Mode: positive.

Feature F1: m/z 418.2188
• 84.0451=0.11 (C4H6NO+)
• 100.0764=0.15 (C5H10NO+)
• 101.0603=0.11 (C5H9O2+)
• 110.0607=0.08 (C6H8NO+)
• 114.0554=0.25 (C5H8NO2+)
• 124.0760=0.48 (C7H10NO+)
• 125.0598=0.09 (C7H9O2+)
• 140.0710=0.14 (C7H10NO2+)
• 142.0866=0.15 (C7H12NO2+)
• 156.1028=0.11 (C8H14NO2+)
• 157.0974=0.68 (C7H13N2O2+)
• 174.1126=0.25 (C8H16NO3+)
• 199.1081=1.00 (C9H15N2O3+)
• 309.1451=0.06 (C15H21N2O5+)
• 323.1614=0.08 (C16H23N2O5+)
• 341.1718=0.06 (C16H25N2O6+)
• 350.1708=0.10 (C17H24N3O5+)
• 358.1977=0.11 (C16H28N3O6+)
• 368.1820=0.32 (C17H26N3O6+)
• 382.1980=0.14 (C18H28N3O6+)
• 383.0601=0.07
• 400.2091=0.38 (C18H30N3O7+)
ID: Ion formula probably C18H32N3O8+. RT = 85 s

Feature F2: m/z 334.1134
• 109.0289=0.50 (C6H5O2+)
• 137.0234=0.63 (C7H5O3+)
• 141.0551=0.30 (C7H9O3+)
• 155.0705=0.14 (C8H11O3+)
• 169.0499=0.61 (C8H9O4+)
• 177.0551=0.17 (C10H9O3+)
• 179.0346=0.15 (C9H7O4+)
• 193.0491=0.27
• 193.0865=0.16 (C11H13O3+)
• 207.0291=1.00 (C10H7O5+)
• 211.0608=0.31 (C10H11O5+)
• 221.0454=0.20 (C11H9O5+)
• 235.0974=0.17
• 239.0550=0.36 (C11H11O6+)
• 253.1075=0.22
• 271.0811=0.19 (C12H15O7+)
• 281.0664=0.17 (C13H13O7+)
• 281.1024=0.32
• 281.1389=0.16
• 299.0793=0.31
• 299.1088=0.28
• 316.1913=0.24
ID: Ion formula probably C13H20NO9+. RT = 161 s.
Structure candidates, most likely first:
0.10 [5-acetyloxy-5-(diacetyloxymethyl)-2H-furan-2-yl] acetate, CC(=O)OC1C=CC(OC(C)=O)(C(OC(C)=O)OC(C)=O)O1 as [M+NH4]+
0.09 7-O-Acetyl-N-acetylneuraminic acid, CC(=O)NC1C(O)CC(O)(C(=O)O)OC1C(OC(C)=O)C(O)CO as [M+H-H2O]+
0.81 something else

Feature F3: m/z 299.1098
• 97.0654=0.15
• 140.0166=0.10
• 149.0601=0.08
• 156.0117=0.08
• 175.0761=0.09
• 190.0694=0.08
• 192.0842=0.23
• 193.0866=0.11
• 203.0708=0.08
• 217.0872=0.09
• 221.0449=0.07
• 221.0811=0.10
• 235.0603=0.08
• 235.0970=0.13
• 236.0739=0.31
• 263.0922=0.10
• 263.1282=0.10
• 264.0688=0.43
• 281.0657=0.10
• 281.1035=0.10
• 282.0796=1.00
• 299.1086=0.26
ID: The ion is C12H20NaO7+. A better scan would help confirm this. RT = 163 s

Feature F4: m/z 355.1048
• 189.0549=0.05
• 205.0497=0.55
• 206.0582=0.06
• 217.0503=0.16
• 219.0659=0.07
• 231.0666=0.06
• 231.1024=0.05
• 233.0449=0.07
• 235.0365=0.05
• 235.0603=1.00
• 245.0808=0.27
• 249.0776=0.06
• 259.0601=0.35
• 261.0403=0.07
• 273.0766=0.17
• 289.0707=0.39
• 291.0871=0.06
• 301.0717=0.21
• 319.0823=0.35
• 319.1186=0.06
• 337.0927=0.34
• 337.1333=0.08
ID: Ranked ion formulas (unconfirmed): C17H15N4O5+ (84% of fragment height). RT = 165 s

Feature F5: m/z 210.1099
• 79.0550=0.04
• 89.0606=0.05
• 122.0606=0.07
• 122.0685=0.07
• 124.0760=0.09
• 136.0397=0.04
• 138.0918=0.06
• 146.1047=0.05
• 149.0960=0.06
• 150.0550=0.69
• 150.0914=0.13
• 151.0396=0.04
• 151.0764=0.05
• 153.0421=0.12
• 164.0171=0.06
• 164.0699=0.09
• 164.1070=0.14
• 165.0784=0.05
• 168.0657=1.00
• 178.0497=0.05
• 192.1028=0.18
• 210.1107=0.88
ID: The ion is C9H17NNaO3+. This ion alone may not settle the call. RT = 192 s

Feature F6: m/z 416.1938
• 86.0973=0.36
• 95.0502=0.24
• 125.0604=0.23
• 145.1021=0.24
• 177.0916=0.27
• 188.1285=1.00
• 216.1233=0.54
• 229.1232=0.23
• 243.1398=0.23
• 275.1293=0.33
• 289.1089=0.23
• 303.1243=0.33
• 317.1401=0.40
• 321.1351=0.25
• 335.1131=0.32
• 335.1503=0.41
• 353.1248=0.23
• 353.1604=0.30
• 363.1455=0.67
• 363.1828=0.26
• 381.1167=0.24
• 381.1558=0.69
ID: Small ions: 145.1021 C11H13+, 125.0604 C7H9O2+, 95.0502 C6H7O+, 86.0973 C5H12N+. RT = 216 s

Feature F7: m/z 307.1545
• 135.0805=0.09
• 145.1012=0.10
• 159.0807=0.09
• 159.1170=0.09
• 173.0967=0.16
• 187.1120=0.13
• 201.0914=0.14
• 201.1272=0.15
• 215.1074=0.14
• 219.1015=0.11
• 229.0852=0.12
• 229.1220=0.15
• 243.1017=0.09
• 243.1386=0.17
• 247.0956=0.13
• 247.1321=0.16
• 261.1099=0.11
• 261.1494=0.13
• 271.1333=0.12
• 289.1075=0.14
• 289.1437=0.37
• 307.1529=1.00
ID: Neutral losses: H2O to 289.1437, 2 H2O to 271.1333, CH2O2 to 261.1494, CH2O2 + H2O to 243.1386. Small ions: 159.1170 C12H15+, 145.1012 C11H13+. RT = 230 s

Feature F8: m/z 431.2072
• 81.0707=0.16 (C6H9+)
• 93.0707=0.18 (C7H9+)
• 95.0862=0.19 (C7H11+)
• 107.0863=0.27 (C8H11+)
• 109.0653=0.16 (C7H9O+)
• 109.1017=0.17 (C8H13+)
• 119.0857=0.30 (C9H11+)
• 121.1017=0.21 (C9H13+)
• 123.0811=0.22 (C8H11O+)
• 131.0861=0.16 (C10H11+)
• 133.1018=0.20 (C10H13+)
• 135.0811=0.18 (C9H11O+)
• 157.1020=0.17 (C12H13+)
• 159.1173=0.20 (C12H15+)
• 163.0760=0.17 (C10H11O2+)
• 173.0963=0.22 (C12H13O+)
• 189.0917=0.18 (C12H13O2+)
• 199.1123=0.16 (C14H15O+)
• 229.1230=0.18 (C15H17O2+)
• 395.2240=0.18
• 413.1913=0.30
• 431.2066=1.00 (C24H31O7+ precursor)
ID: The ion is C24H31O7+. RT = 269 s

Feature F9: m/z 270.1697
• 83.0863=0.19 (C6H11+)
• 97.1020=0.27 (C7H13+)
• 105.0706=0.22 (C8H9+)
• 107.0862=0.33 (C8H11+)
• 119.0861=0.45 (C9H11+)
• 121.1021=0.22 (C9H13+)
• 133.1011=0.31 (C10H13+)
• 147.0809=0.22 (C10H11O+)
• 147.1172=0.26 (C11H15+)
• 159.1175=0.28 (C12H15+)
• 163.1482=0.23 (C12H19+)
• 175.1120=0.29 (C12H15O+)
• 175.1483=0.24 (C13H19+)
• 189.1275=0.58 (C13H17O+)
• 193.1229=0.30 (C12H17O2+)
• 207.1383=1.00 (C13H19O2+)
• 217.1221=0.20 (C14H17O2+)
• 217.1593=0.34
• 235.1328=0.71 (C14H19O3+)
• 235.1693=0.61
• 253.1435=0.86 (C14H21O4+)
• 253.1806=0.42
ID: Ion formula probably C14H24NO4+. RT = 273 s

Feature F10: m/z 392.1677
• 95.0861=0.07 (C7H11+)
• 103.0549=0.12 (C8H7+)
• 119.0860=0.06 (C9H11+)
• 131.0495=1.00 (C9H7O+)
• 135.0806=0.06 (C9H11O+)
• 137.0596=0.06 (C8H9O2+)
• 149.0237=0.22 (C8H5O3+)
• 150.0268=0.08
• 227.0917=0.13 (C11H15O5+)
• 287.1642=0.07 (C16H24NaO3+)
• 297.1488=0.06
• 311.1658=0.12
• 311.2020=0.08
• 315.1605=0.06
• 329.1764=0.11
• 339.1597=0.06
• 339.1960=0.17
• 357.1701=0.17
• 357.2065=0.15
• 374.2025=0.06
• 375.1798=0.15
• 375.2216=0.06
ID: Ion formula probably C18H27NNaO7+. This ion alone may not settle the call. RT = 277 s

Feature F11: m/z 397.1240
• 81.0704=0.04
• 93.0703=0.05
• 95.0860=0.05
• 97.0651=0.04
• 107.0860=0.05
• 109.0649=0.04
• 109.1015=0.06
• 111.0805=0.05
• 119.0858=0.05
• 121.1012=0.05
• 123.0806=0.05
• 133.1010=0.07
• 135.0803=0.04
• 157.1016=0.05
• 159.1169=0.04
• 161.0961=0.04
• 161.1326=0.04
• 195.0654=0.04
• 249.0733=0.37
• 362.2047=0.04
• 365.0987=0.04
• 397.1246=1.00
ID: Neutral losses: CH4O to 365.0987. Ranked ion formulas (unconfirmed): C17H21N2O9+ (96% of fragment height). Top candidate: [M+H]+ of C17H20N2O9. Under C17H21N2O9+: assigned ions: 365.0987 C16H17N2O8+, 249.0733 C8H13N2O7+, 195.0654 C10H11O4+, 161.1326 C12H17+, 161.0961 C11H13O+, 159.1169 C12H15+, 157.1016 C12H13+, 135.0803 C9H11O+, 133.1010 C10H13+, 123.0806 C8H11O+, 121.1012 C9H13+, 119.0858 C9H11+, 111.0805 C7H11O+, 109.1015 C8H13+, 109.0649 C7H9O+, 107.0860 C8H11+, 97.0651 C6H9O+, 95.0860 C7H11+, 93.0703 C7H9+, 81.0704 C6H9+. RT = 286 s

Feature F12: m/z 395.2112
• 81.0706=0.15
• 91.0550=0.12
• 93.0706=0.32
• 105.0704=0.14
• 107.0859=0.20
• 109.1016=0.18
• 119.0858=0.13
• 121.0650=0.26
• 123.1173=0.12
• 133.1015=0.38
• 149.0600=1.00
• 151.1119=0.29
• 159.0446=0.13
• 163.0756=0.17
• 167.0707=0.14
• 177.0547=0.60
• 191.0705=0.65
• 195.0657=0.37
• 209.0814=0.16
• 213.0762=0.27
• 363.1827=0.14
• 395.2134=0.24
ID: Small ions: 133.1015 C10H13+, 123.1173 C9H15+, 119.0858 C9H11+, 109.1016 C8H13+, 107.0859 C8H11+, 105.0704 C8H9+, 93.0706 C7H9+, 91.0550 C7H7+, 81.0706 C6H9+. Ranked ion formulas (unconfirmed): C18H37O5P2+ (96% of fragment height). RT = 297 s

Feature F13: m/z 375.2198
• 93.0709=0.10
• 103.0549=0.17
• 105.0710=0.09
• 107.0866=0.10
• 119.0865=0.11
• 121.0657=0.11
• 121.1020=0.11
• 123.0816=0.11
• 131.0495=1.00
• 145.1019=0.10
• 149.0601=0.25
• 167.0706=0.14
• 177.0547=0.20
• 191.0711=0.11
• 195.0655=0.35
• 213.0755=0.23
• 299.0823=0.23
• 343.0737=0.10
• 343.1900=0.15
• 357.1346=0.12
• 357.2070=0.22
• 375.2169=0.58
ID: Small ions: 145.1019 C11H13+, 123.0816 C8H11O+, 121.1020 C9H13+, 121.0657 C8H9O+, 119.0865 C9H11+, 107.0866 C8H11+, 103.0549 C8H7+, 93.0709 C7H9+. Ranked ion formulas (unconfirmed): C19H35O5S+ (71% of fragment height). RT = 297 s

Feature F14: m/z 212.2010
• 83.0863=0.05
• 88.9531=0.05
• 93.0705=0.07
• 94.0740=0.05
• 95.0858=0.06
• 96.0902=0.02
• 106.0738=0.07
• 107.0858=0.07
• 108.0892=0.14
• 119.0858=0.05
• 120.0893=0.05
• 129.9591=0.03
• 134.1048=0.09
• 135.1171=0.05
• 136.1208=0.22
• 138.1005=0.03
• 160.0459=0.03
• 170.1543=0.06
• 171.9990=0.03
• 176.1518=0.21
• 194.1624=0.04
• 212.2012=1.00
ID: Neutral losses: C3H6 to 170.1543. Small ions: 95.0858 C7H11+, 83.0863 C6H11+. RT = 311 s

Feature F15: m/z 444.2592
• 91.0549=0.13 (C7H7+)
• 93.0705=0.14 (C7H9+)
• 95.0863=0.11 (C7H11+)
• 109.1018=0.09 (C8H13+)
• 119.0859=0.76 (C9H11+)
• 121.0653=0.20 (C8H9O+)
• 137.0962=0.21 (C9H13O+)
• 149.0600=1.00 (C9H9O2+)
• 151.0758=0.09 (C9H11O2+)
• 151.1122=0.09 (C10H15O+)
• 159.0444=0.09 (C10H7O2+)
• 163.0757=0.10 (C10H11O2+)
• 167.0704=0.19 (C9H11O3+)
• 177.0549=0.76 (C10H9O3+)
• 181.0865=0.11 (C10H13O3+)
• 191.0704=0.89 (C11H11O3+)
• 195.0656=0.30 (C10H11O4+)
• 209.0811=0.27 (C11H13O4+)
• 213.0765=0.15 (C10H13O5+)
• 255.0868=0.34 (C12H15O6+)
• 363.1805=0.50 (C20H27O6+)
• 395.2081=0.10 (C21H31O7+)
ID: Ion formula probably C22H38NO8+. This ion alone may not settle the call. RT = 319 s

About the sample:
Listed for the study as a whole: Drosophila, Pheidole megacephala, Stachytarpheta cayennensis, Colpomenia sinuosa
Instrument: Q Exactive
Method: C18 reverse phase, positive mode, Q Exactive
Extract: methanol (100%)
Latitude and longitude as deposited: 21.62 N, 158.01 W
Material: seawater dissolved organic matter
Project: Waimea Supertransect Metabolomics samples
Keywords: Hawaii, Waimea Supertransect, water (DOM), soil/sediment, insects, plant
